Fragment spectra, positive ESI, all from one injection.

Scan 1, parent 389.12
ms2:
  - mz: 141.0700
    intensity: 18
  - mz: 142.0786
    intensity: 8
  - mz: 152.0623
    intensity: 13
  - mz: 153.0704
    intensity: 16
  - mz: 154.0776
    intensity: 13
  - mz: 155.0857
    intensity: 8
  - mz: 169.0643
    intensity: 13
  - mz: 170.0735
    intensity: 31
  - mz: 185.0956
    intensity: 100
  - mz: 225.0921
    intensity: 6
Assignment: Fragments with one fitting formula: 155.0857 C12H11+, 153.0704 C12H9+, 141.0700 C11H9+. Elutes at 249 s.

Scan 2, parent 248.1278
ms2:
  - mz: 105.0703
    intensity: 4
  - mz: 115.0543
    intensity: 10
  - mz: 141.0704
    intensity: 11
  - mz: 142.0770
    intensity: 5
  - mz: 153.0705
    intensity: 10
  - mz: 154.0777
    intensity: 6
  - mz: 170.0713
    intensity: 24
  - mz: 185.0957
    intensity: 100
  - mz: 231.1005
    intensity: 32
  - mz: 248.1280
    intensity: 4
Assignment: Fragments with one fitting formula: 141.0704 C11H9+, 115.0543 C9H7+. Elutes at 257 s.

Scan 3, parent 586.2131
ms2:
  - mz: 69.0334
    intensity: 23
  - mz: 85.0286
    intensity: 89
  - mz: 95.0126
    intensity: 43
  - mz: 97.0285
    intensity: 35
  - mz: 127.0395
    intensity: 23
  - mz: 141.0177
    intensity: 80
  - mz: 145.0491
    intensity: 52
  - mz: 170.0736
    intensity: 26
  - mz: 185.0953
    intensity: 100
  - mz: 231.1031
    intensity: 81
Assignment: Fragments with one fitting formula: 127.0395 C6H7O3+, 97.0285 C5H5O2+, 95.0126 C5H3O2+, 85.0286 C4H5O2+, 69.0334 C4H5O+. Elutes at 255 s.

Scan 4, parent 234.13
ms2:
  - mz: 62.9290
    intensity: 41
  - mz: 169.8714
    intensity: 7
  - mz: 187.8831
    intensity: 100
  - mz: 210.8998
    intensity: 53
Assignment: Reads as inorganic or metal-containing ion. Confidence 0.80. Elutes at 152 s.

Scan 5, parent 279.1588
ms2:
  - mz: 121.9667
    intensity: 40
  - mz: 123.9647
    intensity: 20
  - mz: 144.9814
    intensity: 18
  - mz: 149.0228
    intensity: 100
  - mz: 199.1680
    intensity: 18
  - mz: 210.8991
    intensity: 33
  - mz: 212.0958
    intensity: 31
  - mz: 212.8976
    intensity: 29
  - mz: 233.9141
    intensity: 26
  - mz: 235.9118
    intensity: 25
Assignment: No annotation. Elutes at 181 s.

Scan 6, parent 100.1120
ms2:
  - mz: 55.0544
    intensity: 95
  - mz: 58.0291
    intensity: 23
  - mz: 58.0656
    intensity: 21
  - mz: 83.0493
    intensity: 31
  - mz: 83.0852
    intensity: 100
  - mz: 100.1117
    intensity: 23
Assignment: Fragments with one fitting formula: 83.0852 C6H11+, 58.0656 C3H8N+, 55.0544 C4H7+. Elutes at 15 s.

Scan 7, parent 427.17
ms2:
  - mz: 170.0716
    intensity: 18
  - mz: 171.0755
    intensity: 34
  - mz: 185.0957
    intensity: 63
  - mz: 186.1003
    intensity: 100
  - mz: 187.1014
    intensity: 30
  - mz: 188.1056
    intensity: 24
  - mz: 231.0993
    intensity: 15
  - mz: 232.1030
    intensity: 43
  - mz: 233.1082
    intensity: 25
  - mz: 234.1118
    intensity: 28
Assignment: Fragments with one fitting formula: 170.0716 C10H8N3+. Elutes at 258 s.

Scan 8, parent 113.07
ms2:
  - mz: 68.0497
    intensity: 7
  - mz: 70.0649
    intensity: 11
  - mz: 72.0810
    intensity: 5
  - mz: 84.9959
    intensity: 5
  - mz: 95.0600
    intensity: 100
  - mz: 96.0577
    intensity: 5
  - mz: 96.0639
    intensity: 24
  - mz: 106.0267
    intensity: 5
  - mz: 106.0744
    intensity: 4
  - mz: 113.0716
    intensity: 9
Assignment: Fragments with one fitting formula: 95.0600 C5H7N2+, 70.0649 C4H8N+, 68.0497 C4H6N+. Elutes at 191 s.

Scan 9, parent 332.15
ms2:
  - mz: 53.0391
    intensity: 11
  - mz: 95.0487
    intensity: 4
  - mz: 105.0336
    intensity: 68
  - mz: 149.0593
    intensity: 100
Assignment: No annotation. Elutes at 220 s.

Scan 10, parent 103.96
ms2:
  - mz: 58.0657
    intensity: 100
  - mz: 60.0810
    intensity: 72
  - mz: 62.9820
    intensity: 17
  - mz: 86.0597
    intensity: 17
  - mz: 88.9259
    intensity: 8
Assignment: No annotation. Elutes at 36 s.

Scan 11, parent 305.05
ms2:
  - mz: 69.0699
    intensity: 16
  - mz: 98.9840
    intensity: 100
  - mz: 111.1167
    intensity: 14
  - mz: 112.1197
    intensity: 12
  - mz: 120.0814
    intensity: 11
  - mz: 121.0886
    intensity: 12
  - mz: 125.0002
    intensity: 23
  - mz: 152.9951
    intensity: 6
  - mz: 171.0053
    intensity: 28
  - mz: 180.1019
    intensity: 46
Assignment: Fragments with one fitting formula: 69.0699 C5H9+. Elutes at 253 s.

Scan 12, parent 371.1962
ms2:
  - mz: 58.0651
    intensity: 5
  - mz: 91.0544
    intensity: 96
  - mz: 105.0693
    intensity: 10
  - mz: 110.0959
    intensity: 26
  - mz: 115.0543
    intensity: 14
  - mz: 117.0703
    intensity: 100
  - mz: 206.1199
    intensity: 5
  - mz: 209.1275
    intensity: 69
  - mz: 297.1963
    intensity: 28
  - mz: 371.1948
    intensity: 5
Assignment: Fragments with one fitting formula: 117.0703 C9H9+, 115.0543 C9H7+, 91.0544 C7H7+. Elutes at 226 s.

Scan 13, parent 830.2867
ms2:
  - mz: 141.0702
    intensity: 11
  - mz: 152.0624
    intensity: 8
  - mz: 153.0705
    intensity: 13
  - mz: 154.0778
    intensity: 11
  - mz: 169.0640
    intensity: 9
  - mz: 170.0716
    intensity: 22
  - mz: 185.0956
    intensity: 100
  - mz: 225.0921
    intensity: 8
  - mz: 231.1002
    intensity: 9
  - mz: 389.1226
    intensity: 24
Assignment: Fragments with one fitting formula: 170.0716 C10H8N3+, 141.0702 C11H9+. Elutes at 249 s.

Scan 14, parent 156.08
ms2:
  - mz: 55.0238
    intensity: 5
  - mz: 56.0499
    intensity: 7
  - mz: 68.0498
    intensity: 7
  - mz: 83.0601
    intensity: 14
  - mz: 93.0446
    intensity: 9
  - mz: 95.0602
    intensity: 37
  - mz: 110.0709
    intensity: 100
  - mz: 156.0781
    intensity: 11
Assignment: Fragments with one fitting formula: 68.0498 C4H6N+, 56.0499 C3H6N+. Elutes at 10 s.

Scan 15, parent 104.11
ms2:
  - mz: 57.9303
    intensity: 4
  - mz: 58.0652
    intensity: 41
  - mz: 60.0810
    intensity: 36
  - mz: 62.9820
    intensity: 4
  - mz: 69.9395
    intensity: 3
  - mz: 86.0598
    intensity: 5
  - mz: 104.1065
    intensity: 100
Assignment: No annotation. Elutes at 122 s.

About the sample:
Source: Homo sapiens
Instrument: Q Exactive
Method: pHILIC, Q Exactive, positive mode MS/MS
Clinical group: resistant hypertension patients
Material: urine
Smoking: ExSmoker
Extract: chloroform/methanol/water (1:3:1)
Project: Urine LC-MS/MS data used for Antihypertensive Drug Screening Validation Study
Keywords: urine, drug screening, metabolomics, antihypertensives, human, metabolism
